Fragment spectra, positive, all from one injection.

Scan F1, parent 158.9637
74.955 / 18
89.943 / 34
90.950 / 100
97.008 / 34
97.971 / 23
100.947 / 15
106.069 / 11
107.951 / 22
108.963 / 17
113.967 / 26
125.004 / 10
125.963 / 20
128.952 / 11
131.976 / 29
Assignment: Reads as inorganic or metal-containing ion. Estimated probability 0.80. RT = 3.0 min

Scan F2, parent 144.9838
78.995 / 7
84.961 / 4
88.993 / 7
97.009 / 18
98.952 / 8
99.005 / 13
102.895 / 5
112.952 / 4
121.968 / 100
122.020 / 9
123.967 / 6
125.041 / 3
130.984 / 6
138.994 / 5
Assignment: Reads as inorganic or metal-containing ion. This scan alone may not settle the call. Estimated probability 0.78. RT = 3.0 min

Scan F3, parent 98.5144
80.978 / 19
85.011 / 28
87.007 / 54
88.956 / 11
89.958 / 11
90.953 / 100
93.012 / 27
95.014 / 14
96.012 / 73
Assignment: No confident formula. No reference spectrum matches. RT = 3.0 min

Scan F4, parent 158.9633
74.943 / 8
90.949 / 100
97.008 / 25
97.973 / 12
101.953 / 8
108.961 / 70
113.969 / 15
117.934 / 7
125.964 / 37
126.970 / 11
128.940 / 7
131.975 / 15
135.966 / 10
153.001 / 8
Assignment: Reads as inorganic or metal-containing ion. Estimated probability 0.80. RT = 3.1 min

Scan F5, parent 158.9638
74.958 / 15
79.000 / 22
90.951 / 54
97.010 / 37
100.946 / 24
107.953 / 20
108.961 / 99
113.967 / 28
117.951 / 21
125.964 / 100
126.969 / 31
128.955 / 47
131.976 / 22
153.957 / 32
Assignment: Reads as inorganic or metal-containing ion. Estimated probability 0.80. RT = 3.1 min

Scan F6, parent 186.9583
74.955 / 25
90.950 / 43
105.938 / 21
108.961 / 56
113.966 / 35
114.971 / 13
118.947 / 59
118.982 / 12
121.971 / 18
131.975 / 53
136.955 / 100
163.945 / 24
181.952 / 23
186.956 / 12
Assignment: Reads as inorganic or metal-containing ion. Estimated probability 0.80. RT = 3.1 min

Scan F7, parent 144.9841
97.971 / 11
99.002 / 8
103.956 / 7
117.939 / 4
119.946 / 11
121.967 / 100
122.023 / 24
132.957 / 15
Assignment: Reads as inorganic or metal-containing ion. This scan alone may not settle the call. Estimated probability 0.78. RT = 3.1 min

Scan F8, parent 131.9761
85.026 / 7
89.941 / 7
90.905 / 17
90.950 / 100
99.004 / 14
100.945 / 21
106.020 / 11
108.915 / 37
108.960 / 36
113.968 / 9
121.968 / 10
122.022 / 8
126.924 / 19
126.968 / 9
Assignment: Reads as inorganic or metal-containing ion. Estimated probability 0.80. RT = 3.2 min

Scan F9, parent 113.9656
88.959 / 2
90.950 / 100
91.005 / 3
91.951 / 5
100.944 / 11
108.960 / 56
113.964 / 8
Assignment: Likely iron adduct ion: FeC2H4NO+. Estimated probability 0.96. RT = 3.2 min

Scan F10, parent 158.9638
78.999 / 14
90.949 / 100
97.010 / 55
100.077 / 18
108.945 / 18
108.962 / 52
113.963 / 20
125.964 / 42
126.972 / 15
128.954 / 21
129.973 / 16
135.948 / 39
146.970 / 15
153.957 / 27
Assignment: Reads as inorganic or metal-containing ion. Estimated probability 0.80. RT = 3.2 min

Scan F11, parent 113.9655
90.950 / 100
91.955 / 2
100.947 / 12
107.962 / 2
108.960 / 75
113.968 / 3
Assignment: Likely iron adduct ion: FeC2H4NO+. Estimated probability 0.96. RT = 3.2 min

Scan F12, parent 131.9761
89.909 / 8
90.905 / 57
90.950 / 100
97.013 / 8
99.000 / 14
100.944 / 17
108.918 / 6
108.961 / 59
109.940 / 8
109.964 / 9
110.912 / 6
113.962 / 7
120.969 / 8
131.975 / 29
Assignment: Reads as inorganic or metal-containing ion. Estimated probability 0.80. RT = 3.2 min

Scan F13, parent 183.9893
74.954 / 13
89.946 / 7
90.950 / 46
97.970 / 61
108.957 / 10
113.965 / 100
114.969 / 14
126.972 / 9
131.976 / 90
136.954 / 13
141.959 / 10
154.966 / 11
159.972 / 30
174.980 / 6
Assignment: Reads as inorganic or metal-containing ion. Estimated probability 0.80. RT = 3.3 min

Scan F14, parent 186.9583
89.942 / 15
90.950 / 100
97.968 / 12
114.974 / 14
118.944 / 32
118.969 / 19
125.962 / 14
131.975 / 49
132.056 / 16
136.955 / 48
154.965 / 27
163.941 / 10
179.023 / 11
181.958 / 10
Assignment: Reads as inorganic or metal-containing ion. Estimated probability 0.80. RT = 3.3 min

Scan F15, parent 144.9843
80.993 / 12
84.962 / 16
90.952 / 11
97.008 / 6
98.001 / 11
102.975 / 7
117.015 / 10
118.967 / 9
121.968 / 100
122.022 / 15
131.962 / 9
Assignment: Reads as inorganic or metal-containing ion. This scan alone may not settle the call. Estimated probability 0.74. RT = 3.4 min

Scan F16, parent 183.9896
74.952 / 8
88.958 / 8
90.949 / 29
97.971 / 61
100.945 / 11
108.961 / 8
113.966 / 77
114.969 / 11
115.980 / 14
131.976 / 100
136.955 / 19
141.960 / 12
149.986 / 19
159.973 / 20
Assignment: Reads as inorganic or metal-containing ion. Estimated probability 0.80. RT = 3.4 min

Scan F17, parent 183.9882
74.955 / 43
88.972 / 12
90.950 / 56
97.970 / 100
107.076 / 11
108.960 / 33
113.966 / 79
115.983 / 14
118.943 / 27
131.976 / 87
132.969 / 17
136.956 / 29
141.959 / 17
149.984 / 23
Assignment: Reads as inorganic or metal-containing ion. Estimated probability 0.80. RT = 3.4 min

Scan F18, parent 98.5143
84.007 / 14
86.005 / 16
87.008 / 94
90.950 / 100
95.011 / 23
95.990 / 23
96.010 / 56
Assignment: No confident formula. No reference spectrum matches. RT = 3.4 min

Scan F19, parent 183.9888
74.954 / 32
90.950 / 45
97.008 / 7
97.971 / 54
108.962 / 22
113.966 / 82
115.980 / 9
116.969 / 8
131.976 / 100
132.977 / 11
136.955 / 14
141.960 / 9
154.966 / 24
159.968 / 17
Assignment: Reads as inorganic or metal-containing ion. Estimated probability 0.80. RT = 3.4 min

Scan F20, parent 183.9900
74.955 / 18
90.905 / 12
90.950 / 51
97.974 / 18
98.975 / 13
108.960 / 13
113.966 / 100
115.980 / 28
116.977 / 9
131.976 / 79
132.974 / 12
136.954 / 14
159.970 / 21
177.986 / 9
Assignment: Reads as inorganic or metal-containing ion. Estimated probability 0.80. RT = 3.5 min

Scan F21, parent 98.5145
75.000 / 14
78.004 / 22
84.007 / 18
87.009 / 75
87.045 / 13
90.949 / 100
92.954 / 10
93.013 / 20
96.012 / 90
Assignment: No confident formula. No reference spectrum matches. RT = 3.5 min

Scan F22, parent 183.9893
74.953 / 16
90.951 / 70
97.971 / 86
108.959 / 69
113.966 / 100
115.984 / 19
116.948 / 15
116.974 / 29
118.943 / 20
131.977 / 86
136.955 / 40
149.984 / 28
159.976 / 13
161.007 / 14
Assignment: Reads as inorganic or metal-containing ion. Estimated probability 0.80. RT = 3.5 min

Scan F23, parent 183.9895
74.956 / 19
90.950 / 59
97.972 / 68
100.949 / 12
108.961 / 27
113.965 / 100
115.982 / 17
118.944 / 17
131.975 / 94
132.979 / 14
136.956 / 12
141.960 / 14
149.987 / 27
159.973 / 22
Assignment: Reads as inorganic or metal-containing ion. Estimated probability 0.80. RT = 3.5 min

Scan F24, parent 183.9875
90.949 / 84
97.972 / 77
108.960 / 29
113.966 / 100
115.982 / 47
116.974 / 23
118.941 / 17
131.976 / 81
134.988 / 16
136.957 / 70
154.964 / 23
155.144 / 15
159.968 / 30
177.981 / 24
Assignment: Reads as inorganic or metal-containing ion. Estimated probability 0.80. RT = 3.5 min

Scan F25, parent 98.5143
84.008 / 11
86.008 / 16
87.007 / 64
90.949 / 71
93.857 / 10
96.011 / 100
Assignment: No confident formula. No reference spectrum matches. RT = 3.5 min

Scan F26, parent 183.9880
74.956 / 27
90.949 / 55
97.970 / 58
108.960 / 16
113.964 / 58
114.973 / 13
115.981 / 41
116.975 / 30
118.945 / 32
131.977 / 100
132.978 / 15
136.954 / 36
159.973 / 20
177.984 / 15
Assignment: Reads as inorganic or metal-containing ion. Estimated probability 0.80. RT = 3.6 min

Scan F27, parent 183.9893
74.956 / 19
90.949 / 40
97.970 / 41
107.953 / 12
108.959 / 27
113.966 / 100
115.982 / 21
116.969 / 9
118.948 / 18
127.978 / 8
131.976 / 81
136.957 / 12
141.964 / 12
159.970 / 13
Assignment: Reads as inorganic or metal-containing ion. Estimated probability 0.80. RT = 3.6 min

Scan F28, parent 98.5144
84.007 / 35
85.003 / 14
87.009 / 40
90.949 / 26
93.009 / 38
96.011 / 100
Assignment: No confident formula. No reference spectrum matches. RT = 3.6 min

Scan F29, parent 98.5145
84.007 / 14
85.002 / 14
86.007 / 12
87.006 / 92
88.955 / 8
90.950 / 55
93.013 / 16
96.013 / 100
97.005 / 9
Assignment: No confident formula. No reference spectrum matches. RT = 3.6 min

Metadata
The study covers: Mus musculus, Trypanosoma cruzi
Instrument: maXis
Preparation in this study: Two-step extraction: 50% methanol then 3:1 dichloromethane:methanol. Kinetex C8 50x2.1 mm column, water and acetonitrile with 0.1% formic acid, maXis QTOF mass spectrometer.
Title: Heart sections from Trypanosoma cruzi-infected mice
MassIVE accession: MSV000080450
